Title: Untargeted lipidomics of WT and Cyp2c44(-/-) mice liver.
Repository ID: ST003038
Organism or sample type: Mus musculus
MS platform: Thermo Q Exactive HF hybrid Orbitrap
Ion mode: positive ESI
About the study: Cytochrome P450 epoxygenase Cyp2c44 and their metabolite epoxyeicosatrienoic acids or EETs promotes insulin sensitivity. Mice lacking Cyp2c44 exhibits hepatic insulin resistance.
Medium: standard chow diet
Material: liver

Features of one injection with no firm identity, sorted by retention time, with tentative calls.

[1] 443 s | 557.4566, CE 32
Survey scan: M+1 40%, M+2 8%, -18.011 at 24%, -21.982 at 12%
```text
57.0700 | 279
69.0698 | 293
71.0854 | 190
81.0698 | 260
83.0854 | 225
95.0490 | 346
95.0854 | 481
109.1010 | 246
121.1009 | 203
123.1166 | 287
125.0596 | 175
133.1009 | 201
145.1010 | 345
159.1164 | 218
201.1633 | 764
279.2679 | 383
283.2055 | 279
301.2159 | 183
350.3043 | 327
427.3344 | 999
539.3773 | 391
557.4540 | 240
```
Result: The ion is C36H61O4+.
Peak assignments: 57.0700: C4H9+; 69.0698: C5H9+; 71.0854: C5H11+; 81.0698: C6H9+; 83.0854: C6H11+; 95.0490: C6H7O+; 95.0854: C7H11+; 109.1010: C8H13+; 125.0596: C7H9O2+; 133.1009: C10H13+; 145.1010: C11H13+; 159.1164: C12H15+; 201.1633: C15H21+; 279.2679: C19H35O+; 283.2055: C20H27O+; 301.2159: C20H29O2+; 557.4540: C36H61O4+ precursor

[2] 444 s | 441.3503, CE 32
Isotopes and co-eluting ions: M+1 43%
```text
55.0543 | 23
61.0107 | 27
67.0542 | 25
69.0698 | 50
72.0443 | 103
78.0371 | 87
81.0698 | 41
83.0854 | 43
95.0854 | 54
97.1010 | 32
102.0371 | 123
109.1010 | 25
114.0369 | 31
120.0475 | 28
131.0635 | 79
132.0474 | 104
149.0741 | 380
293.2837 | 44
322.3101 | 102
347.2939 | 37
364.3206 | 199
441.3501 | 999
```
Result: Tentative composition C25H49N2O2S+.
Peak assignments: 55.0543: C4H7+; 61.0107: C2H5S+; 67.0542: C5H7+; 69.0698: C5H9+; 72.0443: C3H6NO+; 78.0371: C2H8NS+; 81.0698: C6H9+; 83.0854: C6H11+; 95.0854: C7H11+; 97.1010: C7H13+; 102.0371: C4H8NS+; 109.1010: C8H13+; 114.0369: C5H8NS+; 120.0475: C4H10NOS+; 131.0635: C5H11N2S+; 132.0474: C5H10NOS+; 149.0741: C5H13N2OS+; 293.2837: C20H37O+; 322.3101: C21H40NO+; 347.2939: C23H39O2+ (C2H10N2S lost); 364.3206: C23H42NO2+ (C2H7NS lost); 441.3501: C25H49N2O2S+ precursor
Possible structures for C25H48N2O2S [M+H]+ (probability): CCCCCCCCC=CCCCCCCCCCC(=O)NCCC(=O)NCCS (in silico) (0.14); something else (0.86)

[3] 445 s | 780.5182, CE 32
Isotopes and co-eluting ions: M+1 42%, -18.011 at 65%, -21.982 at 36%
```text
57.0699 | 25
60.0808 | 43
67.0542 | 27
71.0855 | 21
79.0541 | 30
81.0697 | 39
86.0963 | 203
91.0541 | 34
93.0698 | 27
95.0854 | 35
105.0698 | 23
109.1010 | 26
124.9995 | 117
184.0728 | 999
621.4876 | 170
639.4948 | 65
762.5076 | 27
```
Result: The ion is C43H75NO9P+. Class: Glycerophospholipids. A better scan would help confirm this.
Peak assignments: 60.0808: C3H10N+; 86.0963: C5H12N+; 124.9995: C2H6O4P+; 184.0728: C5H15NO4P+

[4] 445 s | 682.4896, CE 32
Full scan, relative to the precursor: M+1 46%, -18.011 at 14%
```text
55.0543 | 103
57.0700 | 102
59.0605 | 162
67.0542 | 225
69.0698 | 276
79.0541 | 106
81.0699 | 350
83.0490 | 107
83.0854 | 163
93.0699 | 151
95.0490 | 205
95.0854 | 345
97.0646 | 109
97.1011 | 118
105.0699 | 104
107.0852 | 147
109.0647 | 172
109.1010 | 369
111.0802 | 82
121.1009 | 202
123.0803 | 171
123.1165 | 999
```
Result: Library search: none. Ranked ion formulas (unconfirmed): C38H68NO9+ (score 0.51, explains 96%). The first would be C38H67NO9 as [M+H]+. Under C38H68NO9+: main product ions: 111.0802 C7H11O+, 109.1010 C8H13+, 109.0647 C7H9O+, 107.0852 C8H11+, 105.0699 C8H9+, 97.1011 C7H13+, 97.0646 C6H9O+, 95.0854 C7H11+, 95.0490 C6H7O+, 93.0699 C7H9+, 83.0854 C6H11+, 83.0490 C5H7O+, 81.0699 C6H9+, 79.0541 C6H7+, 69.0698 C5H9+, 67.0542 C5H7+, 57.0700 C4H9+, 55.0543 C4H7+.

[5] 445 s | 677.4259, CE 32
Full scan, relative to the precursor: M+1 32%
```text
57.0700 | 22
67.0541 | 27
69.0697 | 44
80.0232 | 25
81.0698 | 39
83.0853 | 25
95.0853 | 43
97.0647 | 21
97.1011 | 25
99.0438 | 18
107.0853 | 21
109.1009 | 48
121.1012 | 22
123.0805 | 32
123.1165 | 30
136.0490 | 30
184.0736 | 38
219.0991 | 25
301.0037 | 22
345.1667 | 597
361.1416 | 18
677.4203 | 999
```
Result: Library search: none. Ranked ion formulas (unconfirmed): C36H62NaO10+ (score 0.12, explains 96%). Fragments with one fitting formula: 109.1009 C8H13+, 95.0853 C7H11+, 81.0698 C6H9+, 69.0697 C5H9+.

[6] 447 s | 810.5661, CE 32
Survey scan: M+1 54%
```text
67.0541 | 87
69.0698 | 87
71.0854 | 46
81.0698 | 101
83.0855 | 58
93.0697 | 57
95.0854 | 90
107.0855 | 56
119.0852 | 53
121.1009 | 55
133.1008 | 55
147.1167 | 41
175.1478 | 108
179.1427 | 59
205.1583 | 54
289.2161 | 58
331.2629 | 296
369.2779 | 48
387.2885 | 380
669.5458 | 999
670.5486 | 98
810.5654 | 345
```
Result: Tentative composition C45H81NO9P+. Class: Glycerophospholipids.
Peak assignments: 67.0541: C5H7+; 69.0698: C5H9+; 71.0854: C5H11+; 81.0698: C6H9+; 83.0855: C6H11+; 93.0697: C7H9+; 95.0854: C7H11+; 107.0855: C8H11+; 119.0852: C9H11+; 133.1008: C10H13+; 147.1167: C11H15+; 175.1478: C13H19+; 179.1427: C12H19O+; 205.1583: C14H21O+; 289.2161: C19H29O2+; 331.2629: C22H35O2+; 387.2885: C25H39O3+; 669.5458: C43H73O5+; 810.5654: C45H81NO9P+ precursor

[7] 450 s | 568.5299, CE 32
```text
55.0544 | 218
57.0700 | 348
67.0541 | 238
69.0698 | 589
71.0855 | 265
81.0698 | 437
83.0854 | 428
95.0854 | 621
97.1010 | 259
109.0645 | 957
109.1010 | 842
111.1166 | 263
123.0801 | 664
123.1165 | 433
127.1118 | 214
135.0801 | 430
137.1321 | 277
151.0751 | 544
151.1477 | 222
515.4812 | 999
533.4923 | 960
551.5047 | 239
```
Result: Tentative composition C35H70NO4+. The spectrum may be mixed.
Peak assignments: 55.0544: C4H7+; 57.0700: C4H9+; 67.0541: C5H7+; 69.0698: C5H9+; 71.0855: C5H11+; 81.0698: C6H9+; 83.0854: C6H11+; 95.0854: C7H11+; 97.1010: C7H13+; 109.0645: C7H9O+; 109.1010: C8H13+; 111.1166: C8H15+; 127.1118: C8H15O+; 135.0801: C9H11O+; 137.1321: C10H17+; 151.0751: C9H11O2+; 151.1477: C11H19+; 515.4812: C35H63O2+ (2 H2O + NH3 lost); 533.4923: C35H65O3+ (H2O + NH3 lost); 551.5047: C35H67O4+ (NH3 lost)

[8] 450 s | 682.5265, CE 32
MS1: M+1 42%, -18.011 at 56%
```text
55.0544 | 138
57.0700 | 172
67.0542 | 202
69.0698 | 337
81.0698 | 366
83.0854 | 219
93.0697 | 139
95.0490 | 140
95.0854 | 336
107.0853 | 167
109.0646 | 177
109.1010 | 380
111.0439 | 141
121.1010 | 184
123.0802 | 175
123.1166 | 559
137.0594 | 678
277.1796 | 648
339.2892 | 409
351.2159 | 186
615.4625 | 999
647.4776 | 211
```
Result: Tentative composition C39H72NO8+. This ion alone may not settle the call.
Peak assignments: 55.0544: C4H7+; 57.0700: C4H9+; 67.0542: C5H7+; 69.0698: C5H9+; 81.0698: C6H9+; 83.0854: C6H11+; 93.0697: C7H9+; 95.0490: C6H7O+; 95.0854: C7H11+; 107.0853: C8H11+; 109.0646: C7H9O+; 109.1010: C8H13+; 111.0439: C6H7O2+; 137.0594: C8H9O2+; 277.1796: C17H25O3+; 339.2892: C21H39O3+; 351.2159: C20H31O5+; 615.4625: C38H63O6+ (CH9NO2 lost)
